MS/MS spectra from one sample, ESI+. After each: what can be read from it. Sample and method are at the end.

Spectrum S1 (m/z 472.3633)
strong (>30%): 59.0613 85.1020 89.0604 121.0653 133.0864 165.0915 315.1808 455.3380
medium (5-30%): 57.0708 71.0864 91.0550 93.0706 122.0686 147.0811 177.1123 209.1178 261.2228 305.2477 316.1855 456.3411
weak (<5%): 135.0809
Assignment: Precursor loses NH3 to 455.3380. Ion C26H50NO6+, likely [M+NH4]+ of C26H46O6; structure open. Elutes at 1.8 min.

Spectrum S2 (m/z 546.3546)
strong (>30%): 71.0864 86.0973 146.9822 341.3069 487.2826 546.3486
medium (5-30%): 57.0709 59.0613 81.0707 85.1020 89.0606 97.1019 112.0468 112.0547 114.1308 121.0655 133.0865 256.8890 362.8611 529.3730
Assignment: Precursor loses C3H9N to 487.2826. Ranked ion formulas (unconfirmed): C26H54NNaO7P+ 0.65. Top candidate: [M+Na]+ of C26H54NO7P. Under C26H54NNaO7P+: assigned ions: 487.2826 C23H45NaO7P+, 341.3069 C21H41O3+, 146.9822 C2H5NaO4P+, 86.0973 C5H12N+. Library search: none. Elutes at 2.2 min.

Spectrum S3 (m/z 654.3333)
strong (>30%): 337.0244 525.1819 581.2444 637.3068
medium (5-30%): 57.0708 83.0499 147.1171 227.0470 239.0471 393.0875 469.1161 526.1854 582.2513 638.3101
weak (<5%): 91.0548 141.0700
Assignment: Tentatively CC(C)(C)c1ccc(OP2(=O)OCC3(CO2)COP(=O)(Oc2ccc(C(C)(C)C)cc2C(C)(C)C)OC3)c(C(C)(C)C)c1 (C33H50O8P2, [M+NH4]+). Likely class: Organic phosphoric acids and derivatives. Elutes at 2.0 min.
Ranked candidates for C33H50O8P2 [M+NH4]+: CC(C)(C)c1ccc(OP2(=O)OCC3(CO2)COP(=O)(Oc2ccc(C(C)(C)C)cc2C(C)(C)C)OC3)c(C(C)(C)C)c1, p=65%; none of these, p=35%

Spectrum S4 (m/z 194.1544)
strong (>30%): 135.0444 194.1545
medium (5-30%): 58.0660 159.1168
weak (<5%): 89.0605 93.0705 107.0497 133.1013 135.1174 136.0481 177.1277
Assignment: Precursor loses H2O + NH3 to 159.1168. Fragments: 159.1168 C12H15+, 135.1174 C10H15+, 58.0660 C3H8N+. Ion C12H20NO+, likely [M+H]+ of C12H19NO; structure open. Elutes at 2.4 min.

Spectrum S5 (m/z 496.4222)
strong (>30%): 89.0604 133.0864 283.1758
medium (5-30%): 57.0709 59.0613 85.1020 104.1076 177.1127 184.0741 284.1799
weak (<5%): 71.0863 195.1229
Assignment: Ion C26H58NO7+, likely [M+NH4]+ of C26H54O7; structure open. Likely class: Organooxygen compounds. Elutes at 2.4 min.
Ranked candidates for C26H54O7 [M+NH4]+: 3,6,9,12,15,18-Hexaoxadotriacontan-1-ol, CCCCCCCCCCCCCCOCCOCCOCCOCCOCCOCCO, p=30%; CCCCCCCCCCCCC(C)OCCOCCOCCOCCOCCOCCO (in silico), p=7%; none of these, p=63%

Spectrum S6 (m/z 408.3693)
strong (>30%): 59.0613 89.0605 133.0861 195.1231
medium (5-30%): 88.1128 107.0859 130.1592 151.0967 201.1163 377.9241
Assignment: Fragments: 195.1231 C8H19O5+, 151.0967 C6H15O4+, 107.0859 C8H11+. Ion formula probably C22H50NO5+. Likely class: Organooxygen compounds. Elutes at 2.6 min.

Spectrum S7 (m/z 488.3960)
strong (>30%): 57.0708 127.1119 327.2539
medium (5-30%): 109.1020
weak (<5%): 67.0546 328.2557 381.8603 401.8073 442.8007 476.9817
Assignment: Ion formula probably C27H54NO6+. Elutes at 2.1 min.

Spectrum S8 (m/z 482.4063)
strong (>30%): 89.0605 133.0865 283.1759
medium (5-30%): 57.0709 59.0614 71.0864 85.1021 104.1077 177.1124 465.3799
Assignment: Ion C25H56NO7+, likely [M+NH4]+ of C25H52O7; structure open. Likely class: Organooxygen compounds. Elutes at 2.1 min.
Ranked candidates for C25H52O7 [M+NH4]+: CCCCCCCCCCCCCOCCOCCOCCOCCOCCOCCO, p=28%; CCCCCCCCCCCC(C)OCCOCCOCCOCCOCCOCCO (in silico), p=6%; none of these, p=66%

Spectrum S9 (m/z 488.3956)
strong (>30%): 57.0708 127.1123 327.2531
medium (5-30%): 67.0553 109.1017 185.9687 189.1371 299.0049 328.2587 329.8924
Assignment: Ion formula probably C27H54NO6+. Elutes at 2.6 min.

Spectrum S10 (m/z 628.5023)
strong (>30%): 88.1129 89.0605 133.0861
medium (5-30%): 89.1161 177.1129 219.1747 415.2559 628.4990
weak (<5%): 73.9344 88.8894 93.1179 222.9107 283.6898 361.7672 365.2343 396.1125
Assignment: Ion formula probably C32H70NO10+. Elutes at 2.3 min.

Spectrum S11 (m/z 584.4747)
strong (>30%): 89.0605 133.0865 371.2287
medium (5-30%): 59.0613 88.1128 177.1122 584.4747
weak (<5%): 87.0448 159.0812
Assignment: [M+NH4]+ of C30H62O9; a weak lead is CCCCCCCCCCCCCCOCCOCCOCCOCCOCCOCCOCCOCCO or something close to it. Likely class: Organooxygen compounds. Elutes at 2.3 min.
Ranked candidates for C30H62O9 [M+NH4]+: CCCCCCCCCCCCCCOCCOCCOCCOCCOCCOCCOCCOCCO, p=59%; none of these, p=41%

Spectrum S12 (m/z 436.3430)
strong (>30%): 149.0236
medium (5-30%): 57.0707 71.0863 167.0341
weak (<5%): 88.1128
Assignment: Ion C26H46NO4+, likely [M+NH4]+ of C26H42O4; structure open. Likely class: Benzene and substituted derivatives. Elutes at 2.7 min.
Ranked candidates for C26H42O4 [M+NH4]+: Dinonyl phthalate, CCCCCCCCCOC(=O)c1ccccc1C(=O)OCCCCCCCCC, p=11%; Octyl decyl phthalate, CCCCCCCCCCOC(=O)c1ccccc1C(=O)OCCCCCCCC, p=5%; 1-O-heptyl 2-O-undecyl benzene-1,2-dicarboxylate, CCCCCCCCCCCOC(=O)c1ccccc1C(=O)OCCCCCCC, p=4%; bis(2-ethylheptyl) benzene-1,2-dicarboxylate, CCCCCC(CC)COC(=O)c1ccccc1C(=O)OCC(CC)CCCCC, p=3%; none of these, p=77%

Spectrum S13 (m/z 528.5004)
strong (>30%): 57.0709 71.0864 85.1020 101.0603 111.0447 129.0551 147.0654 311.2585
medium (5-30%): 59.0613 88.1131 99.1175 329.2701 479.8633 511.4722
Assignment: Assigned ions: 71.0864 C5H11+, 57.0709 C4H9+. Ion C32H66NO4+, likely [M+NH4]+ of C32H62O4; structure open. Likely class: Fatty Acyls. Elutes at 2.3 min.
Ranked candidates for C32H62O4 [M+NH4]+: bis(11-methyldodecyl) hexanedioate, CC(C)CCCCCCCCCCOC(=O)CCCCC(=O)OCCCCCCCCCCC(C)C, p=16%; ditridecyl hexanedioate, CCCCCCCCCCCCCOC(=O)CCCCC(=O)OCCCCCCCCCCCCC, p=12%; none of these, p=72%

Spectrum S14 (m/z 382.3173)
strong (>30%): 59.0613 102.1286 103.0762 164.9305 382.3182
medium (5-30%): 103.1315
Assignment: Small ions: 103.0762 C5H11O2+, 102.1286 C6H16N+, 59.0613 C2H7N2+. No formula scored well. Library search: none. Elutes at 2.3 min.

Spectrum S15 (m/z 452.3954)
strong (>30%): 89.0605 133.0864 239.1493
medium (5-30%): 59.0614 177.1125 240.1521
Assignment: The ion is C24H54NO6+. Likely class: Organooxygen compounds. Elutes at 2.5 min.

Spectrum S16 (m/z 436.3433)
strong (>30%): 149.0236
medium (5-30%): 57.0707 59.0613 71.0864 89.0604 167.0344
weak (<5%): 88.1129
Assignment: Assigned ions: 167.0344 C8H7O4+, 149.0236 C8H5O3+, 71.0864 C5H11+, 57.0707 C4H9+. Ion C26H46NO4+, likely [M+NH4]+ of C26H42O4; structure open. Likely class: Benzene and substituted derivatives. Elutes at 2.4 min.
Ranked candidates for C26H42O4 [M+NH4]+: Dinonyl phthalate, CCCCCCCCCOC(=O)c1ccccc1C(=O)OCCCCCCCCC, p=11%; Octyl decyl phthalate, CCCCCCCCCCOC(=O)c1ccccc1C(=O)OCCCCCCCC, p=5%; 1-O-heptyl 2-O-undecyl benzene-1,2-dicarboxylate, CCCCCCCCCCCOC(=O)c1ccccc1C(=O)OCCCCCCC, p=4%; bis(2-ethylheptyl) benzene-1,2-dicarboxylate, CCCCCC(CC)COC(=O)c1ccccc1C(=O)OCC(CC)CCCCC, p=3%; none of these, p=77%

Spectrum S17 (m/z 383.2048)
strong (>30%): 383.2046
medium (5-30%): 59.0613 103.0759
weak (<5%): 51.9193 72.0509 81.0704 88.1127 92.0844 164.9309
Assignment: Small ions: 103.0759 C5H11O2+, 88.1127 C5H14N+, 59.0613 C2H7N2+. Ranked ion formulas (unconfirmed): C16H27N6O5+ 0.15. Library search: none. Elutes at 2.7 min.

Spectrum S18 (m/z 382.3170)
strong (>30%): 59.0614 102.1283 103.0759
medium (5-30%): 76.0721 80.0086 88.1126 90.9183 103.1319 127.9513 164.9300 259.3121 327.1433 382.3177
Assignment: Small ions: 103.0759 C5H11O2+, 102.1283 C6H16N+, 59.0614 C2H7N2+. No formula scored well. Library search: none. Elutes at 2.5 min.

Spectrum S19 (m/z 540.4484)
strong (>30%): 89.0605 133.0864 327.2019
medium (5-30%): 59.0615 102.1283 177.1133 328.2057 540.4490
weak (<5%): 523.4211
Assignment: [M+NH4]+ of C28H58O8; a weak lead is CCCCCCCCCCCCCCOCCOCCOCCOCCOCCOCCOCCO or something close to it. Likely class: Organooxygen compounds. Elutes at 2.4 min.
Ranked candidates for C28H58O8 [M+NH4]+: CCCCCCCCCCCCCCOCCOCCOCCOCCOCCOCCOCCO, p=60%; none of these, p=40%

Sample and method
Organism: Homo sapiens
Preparation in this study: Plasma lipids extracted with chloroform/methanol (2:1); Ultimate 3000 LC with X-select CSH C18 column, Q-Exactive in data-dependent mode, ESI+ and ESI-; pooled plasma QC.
Extract: chloroform/methanol (2:1)
Material: plasma
Method: positive mode (ESI+)
Title: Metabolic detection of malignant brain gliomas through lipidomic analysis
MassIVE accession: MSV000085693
